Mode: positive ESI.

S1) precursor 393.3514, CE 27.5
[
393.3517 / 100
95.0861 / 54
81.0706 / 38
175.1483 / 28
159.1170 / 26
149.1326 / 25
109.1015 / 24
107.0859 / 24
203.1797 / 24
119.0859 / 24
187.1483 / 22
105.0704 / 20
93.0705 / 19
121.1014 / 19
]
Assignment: By mass alone: 159.1170 C12H15+, 149.1326 C11H17+, 121.1014 C9H13+, 119.0859 C9H11+, 109.1015 C8H13+, 107.0859 C8H11+, 105.0704 C8H9+, 95.0861 C7H11+, 93.0705 C7H9+.

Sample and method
Study organism: Gardenia jasminoides
Acquired on: Q Exactive
Title: Reference metabolome of Gardenia jasminoides, several tissues, redundant spectra removed
